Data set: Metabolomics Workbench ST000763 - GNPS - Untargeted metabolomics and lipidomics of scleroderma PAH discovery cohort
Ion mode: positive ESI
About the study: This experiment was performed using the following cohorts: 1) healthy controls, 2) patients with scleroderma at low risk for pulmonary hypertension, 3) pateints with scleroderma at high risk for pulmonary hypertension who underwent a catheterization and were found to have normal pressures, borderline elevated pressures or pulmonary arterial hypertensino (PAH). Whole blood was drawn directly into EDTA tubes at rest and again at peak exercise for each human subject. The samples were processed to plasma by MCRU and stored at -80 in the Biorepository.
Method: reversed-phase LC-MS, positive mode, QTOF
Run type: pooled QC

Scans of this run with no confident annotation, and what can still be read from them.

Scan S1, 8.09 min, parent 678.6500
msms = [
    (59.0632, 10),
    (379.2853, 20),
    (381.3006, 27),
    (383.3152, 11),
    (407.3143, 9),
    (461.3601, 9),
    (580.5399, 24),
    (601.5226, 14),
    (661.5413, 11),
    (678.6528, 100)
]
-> Likely inorganic or metal-containing ion. This scan alone may not settle the call. (p = 0.74)

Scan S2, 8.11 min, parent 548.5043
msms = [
    (107.0497, 21, "C7H7O+"),
    (149.0597, 45, "C9H9O2+"),
    (163.1110, 7),
    (167.0699, 22, "C9H11O3+"),
    (205.1229, 4, "C13H17O2+"),
    (219.1745, 4),
    (419.3532, 89, "C27H47O3+"),
    (475.4160, 100, "C31H55O3+ (loss of C4H11N)"),
    (531.4787, 15, "C35H63O3+ (loss of NH3)"),
    (548.5057, 74, "C35H66NO3+ precursor")
]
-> [M+NH4]+ of C35H62O3; probably Irganox 1076, CCCCCCCCCCCCCCCCCCOC(=O)CCc1cc(C(C)(C)C)c(O)c(C(C)(C)C)c1 or a near isomer. Likely class: Fatty Acyls. (p = 0.87).
Ranked candidates for C35H62O3 [M+NH4]+: 0.39 Irganox 1076, CCCCCCCCCCCCCCCCCCOC(=O)CCc1cc(C(C)(C)C)c(O)c(C(C)(C)C)c1; 0.03 octadecyl 3-(2,3-ditert-butyl-4-hydroxyphenyl)propanoate, CCCCCCCCCCCCCCCCCCOC(=O)CCc1ccc(O)c(C(C)(C)C)c1C(C)(C)C; 0.58 not listed

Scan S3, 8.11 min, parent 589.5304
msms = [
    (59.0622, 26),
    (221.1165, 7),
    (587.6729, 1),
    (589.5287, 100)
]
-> Composition C37H69N2O3+; not identified further. Another ion of the same compound would help confirm this.

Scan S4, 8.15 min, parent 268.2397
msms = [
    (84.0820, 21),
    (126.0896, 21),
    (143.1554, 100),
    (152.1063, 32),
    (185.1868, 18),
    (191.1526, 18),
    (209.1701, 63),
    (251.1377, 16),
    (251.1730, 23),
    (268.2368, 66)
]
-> Fragments with one fitting formula: 143.1554 C8H19N2+.

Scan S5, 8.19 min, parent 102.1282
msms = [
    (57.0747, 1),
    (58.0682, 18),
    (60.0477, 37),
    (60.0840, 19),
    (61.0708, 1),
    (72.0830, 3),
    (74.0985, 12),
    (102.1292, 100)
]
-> Ion formula probably C6H16N+.

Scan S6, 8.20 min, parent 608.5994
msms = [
    (224.2352, 3),
    (236.2366, 38, "C16H30N+"),
    (250.2538, 9, "C17H32N+"),
    (254.2476, 6, "C16H32NO+"),
    (264.2680, 2),
    (268.2637, 1),
    (560.5840, 2),
    (572.5809, 12, "C39H74NO+ (loss of 2 H2O)"),
    (590.5884, 100, "C39H76NO2+ (loss of H2O)"),
    (608.5963, 28, "C39H78NO3+ precursor")
]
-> A weak lead: Cer 39:1;O2, C39H77NO3, [M+H]+. (p = 0.62)

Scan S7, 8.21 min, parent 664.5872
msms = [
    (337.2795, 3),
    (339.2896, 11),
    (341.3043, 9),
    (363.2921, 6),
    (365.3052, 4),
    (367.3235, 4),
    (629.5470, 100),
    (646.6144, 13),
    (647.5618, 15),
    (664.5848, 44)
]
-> Composition C41H78NO5+; not identified further. This scan alone may not settle the call.

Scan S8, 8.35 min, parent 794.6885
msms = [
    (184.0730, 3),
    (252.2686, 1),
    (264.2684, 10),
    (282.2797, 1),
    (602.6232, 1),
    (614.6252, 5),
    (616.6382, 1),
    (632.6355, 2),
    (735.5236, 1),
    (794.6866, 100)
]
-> Losses from the precursor: C6H10O5 to 632.6355, C6H12O6 to 614.6252.

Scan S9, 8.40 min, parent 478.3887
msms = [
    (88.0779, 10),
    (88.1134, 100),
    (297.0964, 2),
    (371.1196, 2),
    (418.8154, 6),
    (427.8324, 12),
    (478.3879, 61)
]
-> Ion formula probably C29H52NO4+. This scan alone may not settle the call.

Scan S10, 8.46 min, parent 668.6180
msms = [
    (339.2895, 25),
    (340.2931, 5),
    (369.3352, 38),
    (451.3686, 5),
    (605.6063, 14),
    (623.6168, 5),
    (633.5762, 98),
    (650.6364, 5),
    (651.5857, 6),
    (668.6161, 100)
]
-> Ion formula probably C41H82NO5+.

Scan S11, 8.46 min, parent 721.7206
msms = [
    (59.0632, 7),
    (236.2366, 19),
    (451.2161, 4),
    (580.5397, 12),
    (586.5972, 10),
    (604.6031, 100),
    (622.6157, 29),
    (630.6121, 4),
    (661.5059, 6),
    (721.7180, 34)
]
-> Formula candidates: C46H93N2O3+ (46% of fragment height).

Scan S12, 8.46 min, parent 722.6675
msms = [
    (100.1135, 8),
    (236.2359, 5),
    (301.2166, 4),
    (319.2251, 9),
    (369.3523, 100, "C27H45+"),
    (604.6049, 5, "C40H78NO2+"),
    (605.6068, 28, "C44H77+"),
    (607.5659, 6, "C39H75O4+"),
    (623.6158, 12, "C44H79O+ (loss of CH9NO4)"),
    (687.5706, 12)
]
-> Ion formula probably C45H88NO5+. (p = 0.57)

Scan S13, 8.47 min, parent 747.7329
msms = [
    (250.2524, 1),
    (262.2526, 14, "C18H32N+"),
    (264.2689, 7, "C18H34N+"),
    (280.2638, 2),
    (459.3034, 2),
    (600.6095, 2),
    (612.6085, 8),
    (630.6199, 100, "C42H80NO2+"),
    (648.6293, 30, "C42H82NO3+ (loss of C6H13N)"),
    (747.7316, 30, "C48H95N2O3+ precursor")
]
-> A weak lead: Cer 48:3;O2, C48H91NO3, [M+NH4]+. (p = 0.63)

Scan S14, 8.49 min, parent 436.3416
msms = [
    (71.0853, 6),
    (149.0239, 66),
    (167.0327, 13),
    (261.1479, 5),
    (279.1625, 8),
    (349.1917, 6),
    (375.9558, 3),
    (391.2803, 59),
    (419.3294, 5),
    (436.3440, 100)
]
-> Ion formula probably C26H46NO4+. This scan alone may not settle the call.

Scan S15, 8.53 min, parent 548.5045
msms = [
    (107.0470, 20),
    (149.0583, 33),
    (163.1043, 4),
    (167.0678, 13),
    (167.0807, 5),
    (419.3534, 100, "C27H47O3+"),
    (475.4176, 100, "C31H55O3+ (loss of C4H11N)"),
    (489.2387, 5),
    (531.4719, 7),
    (548.5078, 65, "C35H66NO3+ precursor")
]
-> [M+NH4]+ of C35H62O3; probably Irganox 1076, CCCCCCCCCCCCCCCCCCOC(=O)CCc1cc(C(C)(C)C)c(O)c(C(C)(C)C)c1 or a near isomer. (p = 0.87).
Ranked candidates for C35H62O3 [M+NH4]+: 0.39 Irganox 1076, CCCCCCCCCCCCCCCCCCOC(=O)CCc1cc(C(C)(C)C)c(O)c(C(C)(C)C)c1; 0.03 octadecyl 3-(2,3-ditert-butyl-4-hydroxyphenyl)propanoate, CCCCCCCCCCCCCCCCCCOC(=O)CCc1ccc(O)c(C(C)(C)C)c1C(C)(C)C; 0.58 not listed

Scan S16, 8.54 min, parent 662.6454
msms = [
    (266.2842, 4, "C18H36N+"),
    (278.2856, 43, "C19H36N+"),
    (296.2956, 6, "C19H38NO+"),
    (614.6270, 2),
    (626.6228, 11, "C43H80NO+ (loss of 2 H2O)"),
    (644.6365, 100, "C43H82NO2+ (loss of H2O)"),
    (662.6465, 28, "C43H84NO3+ precursor")
]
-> A weak lead: Cer 43:2;O2, C43H83NO3, [M+H]+. (p = 0.59)

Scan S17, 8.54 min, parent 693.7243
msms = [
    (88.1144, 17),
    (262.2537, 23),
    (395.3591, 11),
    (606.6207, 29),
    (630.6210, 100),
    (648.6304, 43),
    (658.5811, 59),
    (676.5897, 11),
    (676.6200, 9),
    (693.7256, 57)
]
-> Likely inorganic or metal-containing ion. This scan alone may not settle the call. (p = 0.78)

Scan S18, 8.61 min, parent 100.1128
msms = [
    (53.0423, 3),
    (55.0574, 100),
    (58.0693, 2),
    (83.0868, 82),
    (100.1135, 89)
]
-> Composition C6H14N+; not identified further.

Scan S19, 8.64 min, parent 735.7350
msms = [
    (250.2530, 6, "C17H32N+"),
    (264.2679, 14, "C18H34N+"),
    (282.2789, 2),
    (588.6077, 2),
    (600.6078, 8),
    (618.6184, 100, "C41H80NO2+"),
    (636.6277, 32, "C41H82NO3+ (loss of C6H13N)"),
    (735.7341, 27, "C47H95N2O3+ precursor")
]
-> A weak lead: Cer 47:2;O2, C47H91NO3, [M+NH4]+. (p = 0.69)

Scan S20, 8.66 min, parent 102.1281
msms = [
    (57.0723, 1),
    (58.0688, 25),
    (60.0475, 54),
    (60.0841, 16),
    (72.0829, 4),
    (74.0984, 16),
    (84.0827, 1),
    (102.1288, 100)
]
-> Ion formula probably C6H16N+.

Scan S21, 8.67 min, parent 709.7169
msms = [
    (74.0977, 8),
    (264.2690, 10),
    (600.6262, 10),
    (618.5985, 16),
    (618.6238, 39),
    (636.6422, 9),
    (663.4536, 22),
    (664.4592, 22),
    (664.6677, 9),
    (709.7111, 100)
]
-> Unassigned.

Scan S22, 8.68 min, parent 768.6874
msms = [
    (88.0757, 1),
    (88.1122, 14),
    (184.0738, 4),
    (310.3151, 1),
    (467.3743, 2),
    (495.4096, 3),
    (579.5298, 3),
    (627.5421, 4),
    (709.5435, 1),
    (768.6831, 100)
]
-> Fragments with one fitting formula: 88.1122 C5H14N+, 88.0757 C4H10NO+.

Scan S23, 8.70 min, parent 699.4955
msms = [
    (135.1170, 1),
    (175.1470, 1),
    (369.3518, 19),
    (370.3554, 28),
    (371.3594, 2),
    (579.5334, 15, "C35H72NaO4+"),
    (601.5174, 25, "C37H70NaO4+ (loss of H3PO4)"),
    (646.5787, 2),
    (664.5754, 3),
    (699.4940, 100, "C37H73NaO8P+ precursor")
]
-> Ion formula probably C37H73NaO8P+. (p = 0.83)

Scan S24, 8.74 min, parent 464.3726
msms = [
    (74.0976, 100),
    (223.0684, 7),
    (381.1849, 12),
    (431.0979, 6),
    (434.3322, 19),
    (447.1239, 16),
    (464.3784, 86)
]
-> Fragments with one fitting formula: 74.0976 C4H12N+. Formula candidates: C28H50NO4+ (37% of fragment height).

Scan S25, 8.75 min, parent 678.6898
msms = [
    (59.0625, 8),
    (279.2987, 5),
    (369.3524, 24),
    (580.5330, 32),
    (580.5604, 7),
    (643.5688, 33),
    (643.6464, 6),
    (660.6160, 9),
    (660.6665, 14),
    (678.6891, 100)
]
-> Likely inorganic or metal-containing ion. (p = 0.80)

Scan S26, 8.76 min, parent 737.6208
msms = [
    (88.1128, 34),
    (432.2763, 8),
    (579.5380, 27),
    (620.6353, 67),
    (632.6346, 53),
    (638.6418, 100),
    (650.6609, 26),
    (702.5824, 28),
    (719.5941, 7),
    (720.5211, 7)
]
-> Ion formula probably C47H81N2O4+. Another ion of the same compound would help confirm this.

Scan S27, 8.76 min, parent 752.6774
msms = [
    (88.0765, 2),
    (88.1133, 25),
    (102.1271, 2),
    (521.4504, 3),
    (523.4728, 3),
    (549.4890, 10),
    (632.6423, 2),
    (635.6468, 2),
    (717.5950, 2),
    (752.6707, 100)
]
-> Fragments with one fitting formula: 102.1271 C6H16N+, 88.1133 C5H14N+, 88.0765 C4H10NO+.

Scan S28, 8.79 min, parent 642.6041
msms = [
    (313.2733, 1),
    (341.3044, 19, "C21H41O3+"),
    (369.3387, 2),
    (607.5657, 100, "C39H75O4+ (loss of H2O + NH3)"),
    (625.5760, 3),
    (642.6059, 13, "C39H80NO5+ precursor")
]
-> Ion formula probably C39H80NO5+.

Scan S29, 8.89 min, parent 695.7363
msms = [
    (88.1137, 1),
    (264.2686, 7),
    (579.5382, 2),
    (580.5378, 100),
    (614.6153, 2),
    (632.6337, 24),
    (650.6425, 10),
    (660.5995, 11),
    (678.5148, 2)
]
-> Likely inorganic or metal-containing ion. (p = 0.80)

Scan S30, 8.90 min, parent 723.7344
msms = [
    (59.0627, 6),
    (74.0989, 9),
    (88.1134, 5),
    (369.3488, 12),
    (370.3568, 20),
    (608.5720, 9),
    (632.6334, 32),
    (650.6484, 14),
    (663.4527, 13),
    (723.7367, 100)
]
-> Formula candidates: C46H95N2O3+ (34% of fragment height).

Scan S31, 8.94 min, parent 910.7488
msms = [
    (549.4888, 23, "C35H65O4+"),
    (575.5063, 17, "C37H67O4+"),
    (599.5023, 24, "C39H67O4+"),
    (601.5171, 14),
    (611.4672, 14, "C39H63O5+"),
    (613.4822, 51, "C39H65O5+"),
    (615.4941, 10),
    (619.4716, 8),
    (875.7119, 74, "C57H95O6+ (loss of H2O + NH3)"),
    (893.7184, 100)
]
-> Composition C57H100NO7+; not identified further. (p = 0.95)

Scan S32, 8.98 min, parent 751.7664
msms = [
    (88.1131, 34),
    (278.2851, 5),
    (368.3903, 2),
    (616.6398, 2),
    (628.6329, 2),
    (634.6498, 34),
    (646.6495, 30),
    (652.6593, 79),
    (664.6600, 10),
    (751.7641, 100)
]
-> Fragments with one fitting formula: 88.1131 C5H14N+. Formula candidates: C48H99N2O3+ (62% of fragment height).

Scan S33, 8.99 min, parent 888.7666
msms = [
    (261.2221, 3),
    (571.4709, 2),
    (573.4860, 8, "C37H65O4+"),
    (575.5040, 12, "C37H67O4+"),
    (597.4885, 17),
    (599.5005, 3),
    (835.7177, 5, "C55H95O5+ (loss of 2 H2O + NH3)"),
    (853.7293, 100, "C55H97O6+ (loss of H2O + NH3)"),
    (870.7559, 1),
    (888.7674, 32, "C55H102NO7+ precursor")
]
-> C55H102NO7+; most likely C55H98O7 as [M+NH4]+. No structure assigned. (p = 0.99)

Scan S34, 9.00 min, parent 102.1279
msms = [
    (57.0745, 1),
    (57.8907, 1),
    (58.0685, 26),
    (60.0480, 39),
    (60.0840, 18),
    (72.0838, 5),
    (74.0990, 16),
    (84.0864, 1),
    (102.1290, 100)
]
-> Ion formula probably C6H16N+.
